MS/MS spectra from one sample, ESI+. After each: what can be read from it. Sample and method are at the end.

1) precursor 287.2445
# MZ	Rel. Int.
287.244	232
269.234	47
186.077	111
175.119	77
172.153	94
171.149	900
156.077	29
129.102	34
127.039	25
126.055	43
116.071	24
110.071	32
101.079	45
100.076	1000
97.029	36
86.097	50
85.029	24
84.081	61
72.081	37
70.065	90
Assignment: Likely N1,N12-Diacetylspermine, CC(=O)NCCCNCCCCNCCCNC(C)=O (C14H30N4O2, [M+H]+). Elutes at 15 s.
Structure candidates for C14H30N4O2 [M+H]+, most likely first: N1,N12-Diacetylspermine, CC(=O)NCCCNCCCCNCCCNC(C)=O, p=71%; something else, p=29%
Peak formulas, by exact mass: 70.065: C4H8N+; 84.081: C5H10N+; 86.097: C5H12N+; 100.076: C5H10NO+; 126.055: C6H8NO2+; 171.149: C9H19N2O+; 175.119: C6H15N4O2+; 269.234: C14H29N4O+ loss of H2O; 287.244: precursor

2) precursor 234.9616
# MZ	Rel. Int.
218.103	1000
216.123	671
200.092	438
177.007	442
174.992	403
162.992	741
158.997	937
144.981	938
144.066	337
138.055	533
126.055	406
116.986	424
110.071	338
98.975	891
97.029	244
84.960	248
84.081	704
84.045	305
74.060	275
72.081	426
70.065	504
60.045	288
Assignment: Unassigned. Elutes at 15 s.

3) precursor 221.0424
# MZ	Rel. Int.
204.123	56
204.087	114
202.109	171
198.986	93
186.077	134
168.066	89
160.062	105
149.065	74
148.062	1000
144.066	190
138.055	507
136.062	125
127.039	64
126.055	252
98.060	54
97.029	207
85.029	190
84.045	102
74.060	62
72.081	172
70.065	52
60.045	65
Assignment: Best ion formula, uncertain: C6H14KO6+. Another ion of the same compound would help confirm this. Elutes at 15 s.

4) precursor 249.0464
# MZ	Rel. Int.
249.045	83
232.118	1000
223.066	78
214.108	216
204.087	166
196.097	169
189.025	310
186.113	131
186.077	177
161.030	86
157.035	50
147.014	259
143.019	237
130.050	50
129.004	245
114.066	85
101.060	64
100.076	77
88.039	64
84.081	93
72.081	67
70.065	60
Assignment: Losses from the precursor: C2H4O2 to 189.025. By mass alone: 101.060 C5H9O2+, 88.039 C3H6NO2+. Elutes at 15 s.

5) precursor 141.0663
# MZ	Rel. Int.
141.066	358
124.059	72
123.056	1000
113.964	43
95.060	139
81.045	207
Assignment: [M+H]+ of C6H8N2O2; best candidate, uncertain: imidazole propionate, O=C(O)CCc1c[nH]cn1. Elutes at 16 s.
Structure candidates for C6H8N2O2 [M+H]+, most likely first: imidazole propionate, O=C(O)CCc1c[nH]cn1, p=53%; 2-(1,2-dihydropyrazin-2-yl)acetic acid, O=C(O)CC1C=NC=CN1, p=5%; something else, p=42%
Peak formulas, by exact mass: 81.045: C4H5N2+ loss of C2H4O2; 95.060: C5H7N2+ loss of CH2O2; 123.056: C6H7N2O+ loss of H2O; 141.066: precursor

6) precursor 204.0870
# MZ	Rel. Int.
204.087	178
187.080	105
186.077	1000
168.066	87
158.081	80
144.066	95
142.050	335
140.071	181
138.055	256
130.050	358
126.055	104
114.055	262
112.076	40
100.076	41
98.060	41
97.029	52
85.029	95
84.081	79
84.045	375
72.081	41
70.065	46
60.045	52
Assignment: Likely formula C8H13NO5 ([M+H]+, ion C8H14NO5+). Elutes at 16 s.
Peak formulas, by exact mass: 60.045: C2H6NO+; 70.065: C4H8N+; 72.081: C4H10N+; 84.045: C4H6NO+; 84.081: C5H10N+; 85.029: C4H5O2+; 97.029: C5H5O2+; 98.060: C5H8NO+; 100.076: C5H10NO+; 114.055: C5H8NO2+ loss of C3H6O3; 126.055: C6H8NO2+ loss of C2H6O3; 130.050: C5H8NO3+ loss of C3H6O2; 138.055: C7H8NO2+ loss of CH6O3; 140.071: C7H10NO2+ loss of CH2O2 + H2O; 142.050: C6H8NO3+ loss of C2H6O2; 144.066: C6H10NO3+ loss of C2H4O2; 158.081: C7H12NO3+ loss of CH2O2; 168.066: C8H10NO3+ loss of 2 H2O; 186.077: C8H12NO4+ loss of H2O; 204.087: precursor

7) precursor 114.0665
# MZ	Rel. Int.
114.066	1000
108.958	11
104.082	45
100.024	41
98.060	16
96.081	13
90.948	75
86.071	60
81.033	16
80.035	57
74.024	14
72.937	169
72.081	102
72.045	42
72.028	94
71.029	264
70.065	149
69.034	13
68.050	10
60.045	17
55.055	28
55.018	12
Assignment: Best ion formula, uncertain: C4H8N3O+. Elutes at 16 s.

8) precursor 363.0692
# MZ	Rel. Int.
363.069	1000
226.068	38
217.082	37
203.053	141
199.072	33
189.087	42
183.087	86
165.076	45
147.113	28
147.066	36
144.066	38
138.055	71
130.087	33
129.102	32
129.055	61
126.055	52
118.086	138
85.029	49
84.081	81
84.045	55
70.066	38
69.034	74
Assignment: By mass alone: 165.076 C6H13O5+, 147.113 C6H15N2O2+, 147.066 C6H11O4+, 144.066 C6H10NO3+, 138.055 C7H8NO2+, 130.087 C6H12NO2+, 129.102 C6H13N2O+, 129.055 C6H9O3+, 126.055 C6H8NO2+, 118.086 C5H12NO2+, 85.029 C4H5O2+, 84.081 C5H10N+, 84.045 C4H6NO+, 70.066 C4H8N+, 69.034 C4H5O+. Commonly read as 84.081 (lysine or pipecolate immonium), 84.045 (glutamate or glutamine fragment), 70.066 (proline immonium), though other structures fit. Elutes at 16 s.

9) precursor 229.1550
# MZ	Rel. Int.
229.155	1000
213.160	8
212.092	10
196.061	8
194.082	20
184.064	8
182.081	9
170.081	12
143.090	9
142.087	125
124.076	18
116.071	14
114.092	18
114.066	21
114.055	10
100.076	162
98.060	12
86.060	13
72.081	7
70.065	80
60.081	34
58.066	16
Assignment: [M]+ of C11H21N2O3; best candidate, uncertain: Tmap, CC(C(=O)N1CCCC1C(=O)[O-])[N+](C)(C)C. Elutes at 17 s.
Structure candidates for C11H20N2O3 [M]+, most likely first: Tmap, CC(C(=O)N1CCCC1C(=O)[O-])[N+](C)(C)C, p=66%; something else, p=34%
Peak formulas, by exact mass: 58.066: C3H8N+; 60.081: C3H10N+; 70.065: C4H8N+; 72.081: C4H10N+; 86.060: C4H8NO+; 98.060: C5H8NO+; 100.076: C5H10NO+; 114.055: C5H8NO2+; 114.092: C6H12NO+; 116.071: C5H10NO2+; 124.076: C7H10NO+; 142.087: C7H12NO2+ loss of C4H9NO; 170.081: C8H12NO3+ loss of C3H9N; 229.155: precursor

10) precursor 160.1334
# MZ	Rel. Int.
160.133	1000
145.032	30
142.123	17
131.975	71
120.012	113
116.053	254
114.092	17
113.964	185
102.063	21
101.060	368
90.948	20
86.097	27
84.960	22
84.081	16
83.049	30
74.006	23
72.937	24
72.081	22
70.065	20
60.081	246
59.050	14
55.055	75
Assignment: The ion is C8H18NO2+. This scan alone may not settle the call. Elutes at 17 s.
Peak formulas, by exact mass: 55.055: C4H7+; 60.081: C3H10N+; 70.065: C4H8N+ loss of C4H10O2; 72.081: C4H10N+ loss of C4H8O2; 83.049: C5H7O+ loss of C3H11NO; 84.081: C5H10N+ loss of C3H8O2; 86.097: C5H12N+ loss of C3H6O2; 101.060: C5H9O2+ loss of C3H9N; 114.092: C6H12NO+ loss of C2H6O; 142.123: C8H16NO+ loss of H2O; 160.133: precursor

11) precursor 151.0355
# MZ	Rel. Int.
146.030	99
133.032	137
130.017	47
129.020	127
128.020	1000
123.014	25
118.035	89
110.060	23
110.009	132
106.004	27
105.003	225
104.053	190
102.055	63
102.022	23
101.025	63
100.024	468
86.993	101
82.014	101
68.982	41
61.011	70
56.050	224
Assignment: Reads as magnesium adduct ion (MgC5H7N2O2+). This scan alone may not settle the call. Elutes at 18 s.

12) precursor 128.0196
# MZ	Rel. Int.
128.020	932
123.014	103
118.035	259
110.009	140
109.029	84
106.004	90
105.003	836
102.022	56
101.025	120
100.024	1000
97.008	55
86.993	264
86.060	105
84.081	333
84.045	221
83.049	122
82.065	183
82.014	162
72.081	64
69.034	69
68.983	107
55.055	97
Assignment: Reads as magnesium adduct ion (MgC3H6NO3+). Elutes at 18 s.

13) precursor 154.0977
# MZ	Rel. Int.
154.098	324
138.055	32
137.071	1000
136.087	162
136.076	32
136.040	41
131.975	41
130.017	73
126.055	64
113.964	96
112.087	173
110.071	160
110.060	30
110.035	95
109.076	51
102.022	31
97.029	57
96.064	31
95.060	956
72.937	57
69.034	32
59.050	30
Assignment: Likely N-Acetylhistamine, CC(=O)NCCc1c[nH]cn1 (C7H11N3O, [M+H]+). Elutes at 19 s.
Structure candidates for C7H11N3O [M+H]+, most likely first: N-Acetylhistamine, CC(=O)NCCc1c[nH]cn1, p=88%; something else, p=12%
Peak formulas, by exact mass: 95.060: C5H7N2+ loss of C2H5NO; 109.076: C6H9N2+ loss of CH3NO; 110.035: C4H4N3O+ loss of C3H8; 110.071: C5H8N3+ loss of C2H4O; 112.087: C5H10N3+ loss of C2H2O; 136.087: C7H10N3+ loss of H2O; 137.071: C7H9N2O+ loss of NH3; 154.098: precursor

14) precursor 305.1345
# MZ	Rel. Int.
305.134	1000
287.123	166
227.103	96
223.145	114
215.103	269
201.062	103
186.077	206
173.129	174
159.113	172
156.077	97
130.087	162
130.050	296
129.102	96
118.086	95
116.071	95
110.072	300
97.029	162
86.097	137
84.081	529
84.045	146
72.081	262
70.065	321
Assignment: Best ion formula, uncertain: C12H21N2O7+. Elutes at 19 s.
Peak formulas, by exact mass: 70.065: C4H8N+; 72.081: C4H10N+; 84.045: C4H6NO+; 84.081: C5H10N+; 86.097: C5H12N+; 97.029: C5H5O2+; 116.071: C5H10NO2+; 118.086: C5H12NO2+; 129.102: C6H13N2O+; 130.050: C5H8NO3+; 130.087: C6H12NO2+; 159.113: C7H15N2O2+; 173.129: C8H17N2O2+; 186.077: C8H12NO4+; 215.103: C9H15N2O4+ loss of C3H6O3; 227.103: C10H15N2O4+ loss of C2H6O3; 287.123: C12H19N2O6+ loss of H2O; 305.134: precursor

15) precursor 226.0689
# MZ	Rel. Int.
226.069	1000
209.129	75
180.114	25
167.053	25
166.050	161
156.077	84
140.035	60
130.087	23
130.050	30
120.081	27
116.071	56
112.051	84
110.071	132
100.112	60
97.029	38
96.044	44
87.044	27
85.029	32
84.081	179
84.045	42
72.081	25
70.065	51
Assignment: Best ion formula, uncertain: C8H13NNaO5+. This scan alone may not settle the call. Elutes at 19 s.
Peak formulas, by exact mass: 70.065: C4H8N+; 72.081: C4H10N+; 84.045: C4H6NO+; 84.081: C5H10N+; 85.029: C4H5O2+; 87.044: C4H7O2+; 96.044: C5H6NO+; 97.029: C5H5O2+; 116.071: C5H10NO2+; 130.050: C5H8NO3+ loss of C3H5NaO2; 130.087: C6H12NO2+ loss of C2HNaO3; 140.035: C6H6NO3+ loss of C2H7NaO2; 166.050: C8H8NO3+ loss of H5NaO2; 226.069: precursor

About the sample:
Organism or sample type: Homo sapiens
MS platform: Q Exactive
Preparation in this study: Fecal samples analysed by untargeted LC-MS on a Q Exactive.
Material: feces
Clinical group: inflammatory bowel disease
Study: IBD Stool Samples Metabolomics
Accession: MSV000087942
